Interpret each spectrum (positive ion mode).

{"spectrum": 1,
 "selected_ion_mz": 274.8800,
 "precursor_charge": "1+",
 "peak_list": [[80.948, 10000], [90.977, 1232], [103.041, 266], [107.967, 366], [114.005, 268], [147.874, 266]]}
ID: Likely inorganic or metal-containing ion. RT 442 s.

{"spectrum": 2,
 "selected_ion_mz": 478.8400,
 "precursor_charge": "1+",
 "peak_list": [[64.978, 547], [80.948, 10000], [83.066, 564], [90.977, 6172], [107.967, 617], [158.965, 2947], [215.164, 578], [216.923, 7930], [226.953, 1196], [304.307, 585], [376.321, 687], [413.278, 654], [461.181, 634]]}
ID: Likely inorganic or metal-containing ion. RT 470 s.

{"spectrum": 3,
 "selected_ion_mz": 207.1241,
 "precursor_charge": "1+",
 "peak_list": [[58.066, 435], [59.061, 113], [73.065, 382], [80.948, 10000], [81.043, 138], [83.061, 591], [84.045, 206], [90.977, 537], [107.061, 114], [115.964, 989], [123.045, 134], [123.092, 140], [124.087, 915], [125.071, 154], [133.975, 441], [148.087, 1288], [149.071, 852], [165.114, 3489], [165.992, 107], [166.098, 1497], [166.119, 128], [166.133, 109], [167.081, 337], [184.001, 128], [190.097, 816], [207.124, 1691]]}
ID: Composition C10H15N4O+; not identified further. Much of the strong signal is not assigned to this ion. RT 449 s.

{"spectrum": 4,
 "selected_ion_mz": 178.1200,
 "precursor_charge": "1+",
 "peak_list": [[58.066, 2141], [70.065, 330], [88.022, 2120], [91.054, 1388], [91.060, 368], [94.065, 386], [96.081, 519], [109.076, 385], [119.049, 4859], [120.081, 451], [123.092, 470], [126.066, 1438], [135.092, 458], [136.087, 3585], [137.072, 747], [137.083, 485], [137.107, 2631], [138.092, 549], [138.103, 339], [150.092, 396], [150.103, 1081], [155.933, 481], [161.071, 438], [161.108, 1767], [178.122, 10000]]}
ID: C11H16NO+; most likely C11H15NO as [M+H]+. No structure assigned. RT 445 s.

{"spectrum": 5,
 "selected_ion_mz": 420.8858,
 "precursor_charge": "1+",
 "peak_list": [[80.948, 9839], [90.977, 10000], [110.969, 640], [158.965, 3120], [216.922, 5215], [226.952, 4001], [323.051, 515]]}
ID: Likely inorganic or metal-containing ion. RT 442 s.

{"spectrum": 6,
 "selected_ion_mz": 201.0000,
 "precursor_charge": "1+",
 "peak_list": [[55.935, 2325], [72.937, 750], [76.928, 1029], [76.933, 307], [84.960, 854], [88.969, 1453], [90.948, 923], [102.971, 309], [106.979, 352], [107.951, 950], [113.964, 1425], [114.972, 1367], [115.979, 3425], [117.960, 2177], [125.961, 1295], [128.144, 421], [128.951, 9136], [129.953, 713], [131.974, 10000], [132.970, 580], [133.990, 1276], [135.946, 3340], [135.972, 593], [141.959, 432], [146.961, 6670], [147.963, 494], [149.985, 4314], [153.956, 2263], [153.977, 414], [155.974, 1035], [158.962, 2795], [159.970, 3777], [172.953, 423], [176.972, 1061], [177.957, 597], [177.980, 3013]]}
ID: Likely inorganic or metal-containing ion. RT 497 s.

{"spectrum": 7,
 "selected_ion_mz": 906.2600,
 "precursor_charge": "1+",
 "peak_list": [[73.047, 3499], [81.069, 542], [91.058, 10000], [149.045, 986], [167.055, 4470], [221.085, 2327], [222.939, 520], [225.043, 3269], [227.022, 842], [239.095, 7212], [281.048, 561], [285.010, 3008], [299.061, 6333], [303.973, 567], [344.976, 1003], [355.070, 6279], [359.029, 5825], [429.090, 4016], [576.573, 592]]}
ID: Likely siloxane background ion. RT 407 s.

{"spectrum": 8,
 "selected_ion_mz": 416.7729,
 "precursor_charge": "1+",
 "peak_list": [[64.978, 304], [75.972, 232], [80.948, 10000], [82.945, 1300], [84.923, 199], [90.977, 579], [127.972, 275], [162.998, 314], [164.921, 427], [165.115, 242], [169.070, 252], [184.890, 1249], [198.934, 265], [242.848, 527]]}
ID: Likely inorganic or metal-containing ion. RT 491 s.

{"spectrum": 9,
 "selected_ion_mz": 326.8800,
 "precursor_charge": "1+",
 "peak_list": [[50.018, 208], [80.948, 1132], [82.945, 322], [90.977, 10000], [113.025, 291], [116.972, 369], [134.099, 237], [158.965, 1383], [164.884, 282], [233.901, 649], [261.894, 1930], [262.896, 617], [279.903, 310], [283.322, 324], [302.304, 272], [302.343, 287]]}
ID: Likely inorganic or metal-containing ion. RT 420 s.

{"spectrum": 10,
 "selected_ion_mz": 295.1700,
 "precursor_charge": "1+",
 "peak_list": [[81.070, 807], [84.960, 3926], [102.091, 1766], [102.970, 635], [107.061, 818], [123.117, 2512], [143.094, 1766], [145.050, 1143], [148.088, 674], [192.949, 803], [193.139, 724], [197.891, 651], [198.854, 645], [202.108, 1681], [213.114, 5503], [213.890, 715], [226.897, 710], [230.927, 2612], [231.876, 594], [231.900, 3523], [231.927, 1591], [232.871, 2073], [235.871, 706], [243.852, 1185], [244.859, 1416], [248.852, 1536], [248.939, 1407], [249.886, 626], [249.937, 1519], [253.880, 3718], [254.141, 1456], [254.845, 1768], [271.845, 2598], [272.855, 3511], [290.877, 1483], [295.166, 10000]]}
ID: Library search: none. No confident formula. By mass alone: 123.117 C9H15+, 107.061 C6H7N2+, 102.091 C5H12NO+, 81.070 C6H9+. RT 495 s.

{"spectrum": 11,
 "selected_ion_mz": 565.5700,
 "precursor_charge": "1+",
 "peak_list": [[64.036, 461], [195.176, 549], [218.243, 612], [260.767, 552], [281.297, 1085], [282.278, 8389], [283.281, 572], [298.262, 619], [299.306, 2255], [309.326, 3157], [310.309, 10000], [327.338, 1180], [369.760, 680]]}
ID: Likely N-[2-(hexadecanoylamino)ethyl]octadecanamide, CCCCCCCCCCCCCCCCCC(=O)NCCNC(=O)CCCCCCCCCCCCCCC or a close isomer (C36H72N2O2, [M+H]+). Class: Fatty Acyls. RT 407 s.
Peaks:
  282.278 C18H36NO+
  299.306 C18H39N2O+
  309.326 C20H41N2+
  310.309 C20H40NO+
  327.338 C20H43N2O+
Possible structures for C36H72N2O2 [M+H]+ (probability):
  N-[2-(hexadecanoylamino)ethyl]octadecanamide, CCCCCCCCCCCCCCCCCC(=O)NCCNC(=O)CCCCCCCCCCCCCCC (0.73)
  something else (0.27)

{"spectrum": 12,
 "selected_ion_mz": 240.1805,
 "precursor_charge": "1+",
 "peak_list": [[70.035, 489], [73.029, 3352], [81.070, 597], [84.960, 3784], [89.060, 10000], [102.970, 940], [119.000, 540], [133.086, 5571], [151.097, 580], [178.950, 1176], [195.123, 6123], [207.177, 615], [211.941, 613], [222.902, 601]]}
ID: Tentatively 3,6,9,12-Tetraoxatetradecan-1-ol, CCOCCOCCOCCOCCO or a related isomer (C10H22O5, [M+NH4]+). Class: Organooxygen compounds. RT 520 s.
Peaks:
  73.029 C3H5O2+
  81.070 C6H9+
  89.060 C4H9O2+
  151.097 C6H15O4+ (C4H11NO lost)
  195.123 C8H19O5+ (C2H7N lost)
Possible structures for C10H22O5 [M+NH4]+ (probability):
  3,6,9,12-Tetraoxatetradecan-1-ol, CCOCCOCCOCCOCCO (0.43)
  something else (0.57)

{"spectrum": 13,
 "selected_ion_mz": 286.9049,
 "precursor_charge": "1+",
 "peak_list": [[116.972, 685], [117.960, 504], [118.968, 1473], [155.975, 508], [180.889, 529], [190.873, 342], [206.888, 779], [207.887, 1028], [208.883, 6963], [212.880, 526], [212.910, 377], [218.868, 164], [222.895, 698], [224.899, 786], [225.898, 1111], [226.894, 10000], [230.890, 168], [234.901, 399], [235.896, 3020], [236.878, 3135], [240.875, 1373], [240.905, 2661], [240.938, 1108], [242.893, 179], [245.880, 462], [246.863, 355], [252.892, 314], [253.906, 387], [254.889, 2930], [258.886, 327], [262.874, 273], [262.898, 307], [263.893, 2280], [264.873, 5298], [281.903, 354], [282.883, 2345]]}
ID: Likely inorganic or metal-containing ion. RT 495 s.

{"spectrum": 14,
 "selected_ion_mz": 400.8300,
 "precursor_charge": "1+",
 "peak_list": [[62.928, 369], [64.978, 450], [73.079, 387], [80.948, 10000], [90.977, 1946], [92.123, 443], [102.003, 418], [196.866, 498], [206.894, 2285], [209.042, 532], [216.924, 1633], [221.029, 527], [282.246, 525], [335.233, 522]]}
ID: Likely inorganic or metal-containing ion. RT 451 s.

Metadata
Source given for the study: environmental samples
MS platform: Q Exactive
Study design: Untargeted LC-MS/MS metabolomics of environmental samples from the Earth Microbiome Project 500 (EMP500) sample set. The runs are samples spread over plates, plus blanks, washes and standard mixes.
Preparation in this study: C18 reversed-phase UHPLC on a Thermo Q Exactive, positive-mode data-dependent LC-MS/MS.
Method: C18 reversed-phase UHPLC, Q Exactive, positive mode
Dataset: EMP 500 Metabolomics
MassIVE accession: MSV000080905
